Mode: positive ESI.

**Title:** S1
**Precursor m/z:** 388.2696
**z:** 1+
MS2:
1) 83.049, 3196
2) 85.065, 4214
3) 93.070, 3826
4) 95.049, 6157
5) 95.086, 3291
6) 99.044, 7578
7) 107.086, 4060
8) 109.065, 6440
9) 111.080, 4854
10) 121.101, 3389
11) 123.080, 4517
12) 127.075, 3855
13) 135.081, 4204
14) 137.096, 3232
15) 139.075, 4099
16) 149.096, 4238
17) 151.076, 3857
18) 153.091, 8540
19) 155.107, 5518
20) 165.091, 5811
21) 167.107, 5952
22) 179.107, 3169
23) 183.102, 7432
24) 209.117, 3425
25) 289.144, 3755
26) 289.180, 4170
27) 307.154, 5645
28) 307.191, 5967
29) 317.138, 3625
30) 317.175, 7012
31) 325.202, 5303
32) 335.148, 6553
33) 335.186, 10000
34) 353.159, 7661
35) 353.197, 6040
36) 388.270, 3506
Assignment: Ion C20H38NO6+, likely [M+NH4]+ of C20H34O6; structure open. This scan alone may not settle the call. (p = 0.91). tR 5.5 min.
Peak formulas, by exact mass: 83.049 C5H7O+ | 85.065 C5H9O+ | 93.070 C7H9+ | 95.049 C6H7O+ | 95.086 C7H11+ | 99.044 C5H7O2+ | 107.086 C8H11+ | 109.065 C7H9O+ | 111.080 C7H11O+ | 127.075 C7H11O2+ | 135.081 C9H11O+ | 137.096 C9H13O+ | 139.075 C8H11O2+ | 149.096 C10H13O+ | 151.076 C9H11O2+ | 153.091 C9H13O2+ | 155.107 C9H15O2+ | 165.091 C10H13O2+ | 167.107 C10H15O2+ | 179.107 C11H15O2+ | 183.102 C10H15O3+ | 209.117 C12H17O3+ | 289.180 C18H25O3+ (loss of C2H13NO3) | 307.191 C18H27O4+ (loss of C2H11NO2) | 325.202 C18H29O5+ (loss of C2H9NO) | 388.270 precursor

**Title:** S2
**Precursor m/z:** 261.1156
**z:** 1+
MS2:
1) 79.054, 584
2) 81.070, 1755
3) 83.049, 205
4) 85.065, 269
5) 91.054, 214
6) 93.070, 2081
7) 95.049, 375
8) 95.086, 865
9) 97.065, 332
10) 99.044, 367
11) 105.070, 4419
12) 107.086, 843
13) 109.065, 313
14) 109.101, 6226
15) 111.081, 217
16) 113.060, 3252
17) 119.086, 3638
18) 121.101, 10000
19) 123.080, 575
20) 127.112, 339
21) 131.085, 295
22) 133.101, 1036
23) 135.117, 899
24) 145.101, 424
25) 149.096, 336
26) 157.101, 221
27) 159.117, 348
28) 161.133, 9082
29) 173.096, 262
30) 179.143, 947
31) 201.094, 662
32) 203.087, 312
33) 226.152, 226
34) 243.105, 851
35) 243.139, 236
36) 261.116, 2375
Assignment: Ion C12H21O4S+, likely [M+H]+ of C12H20O4S; structure open. (p = 0.73). tR 5.5 min.
Peak formulas, by exact mass: 79.054 C6H7+ | 81.070 C6H9+ | 93.070 C7H9+ | 95.086 C7H11+ | 105.070 C8H9+ | 107.086 C8H11+ | 109.101 C8H13+ | 113.060 C6H9O2+ | 119.086 C9H11+ | 135.117 C10H15+ | 145.101 C11H13+ | 161.133 C12H17+ (loss of H4O4S) | 179.143 C12H19O+ (loss of H2O3S) | 201.094 C10H17O2S+ (loss of C2H4O2) | 243.105 C12H19O3S+ (loss of H2O) | 261.116 precursor

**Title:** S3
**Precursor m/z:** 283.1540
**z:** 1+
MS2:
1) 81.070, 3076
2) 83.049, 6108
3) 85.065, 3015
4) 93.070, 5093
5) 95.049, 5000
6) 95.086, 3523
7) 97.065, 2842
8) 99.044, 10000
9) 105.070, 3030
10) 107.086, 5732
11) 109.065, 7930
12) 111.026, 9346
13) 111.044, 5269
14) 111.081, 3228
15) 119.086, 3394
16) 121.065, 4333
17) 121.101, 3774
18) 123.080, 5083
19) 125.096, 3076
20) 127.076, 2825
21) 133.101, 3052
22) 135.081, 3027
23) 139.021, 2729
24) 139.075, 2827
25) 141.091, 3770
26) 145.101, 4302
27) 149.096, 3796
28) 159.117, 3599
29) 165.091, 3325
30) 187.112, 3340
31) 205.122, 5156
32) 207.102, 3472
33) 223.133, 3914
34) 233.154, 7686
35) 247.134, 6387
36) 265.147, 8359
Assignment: Ion C15H23O5+, likely [M+H]+ of C15H22O5; structure open. (p = 0.74). tR 5.6 min.
Ranked candidates for C15H22O5 [M+H]+: artemisinin, CC1CCC2C(C)C(=O)OC3OC4(C)CCC1C32OO4 (0.23) | CCC1C(=O)OC2OC3(C)CCC4CCCC1C42OO3 (0.07) | CC1COC2OC3(C)CCC4C(C)C(=O)CC1C24OO3 (0.06) | CC1CCC2CC(=O)OC3(C)OC4(C)CCC1C23OO4 (0.06) | CC12CC3OC4CCC(=O)OC4CC3OC1CCCO2 (0.05) | none of these (0.53)
Peak formulas, by exact mass: 81.070 C6H9+ | 83.049 C5H7O+ | 85.065 C5H9O+ | 93.070 C7H9+ | 95.049 C6H7O+ | 95.086 C7H11+ | 97.065 C6H9O+ | 99.044 C5H7O2+ | 105.070 C8H9+ | 107.086 C8H11+ | 109.065 C7H9O+ | 111.044 C6H7O2+ | 111.081 C7H11O+ | 119.086 C9H11+ | 121.065 C8H9O+ | 125.096 C8H13O+ | 127.076 C7H11O2+ | 135.081 C9H11O+ | 139.075 C8H11O2+ | 141.091 C8H13O2+ | 145.101 C11H13+ | 149.096 C10H13O+ | 159.117 C12H15+ | 165.091 C10H13O2+ | 187.112 C13H15O+ (loss of C2H8O4) | 205.122 C13H17O2+ (loss of C2H6O3) | 207.102 C12H15O3+ (loss of C3H8O2) | 223.133 C13H19O3+ (loss of C2H4O2) | 247.134 C15H19O3+ (loss of 2 H2O)

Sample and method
Source given for the study: environmental samples
MS platform: Q Exactive
Study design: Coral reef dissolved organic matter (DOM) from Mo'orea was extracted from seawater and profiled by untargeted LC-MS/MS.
Setting: coral reef, Mo'orea
Method: Q Exactive LC-MS/MS, PPL extract
Material: seawater DOM (PPL extract)
Title: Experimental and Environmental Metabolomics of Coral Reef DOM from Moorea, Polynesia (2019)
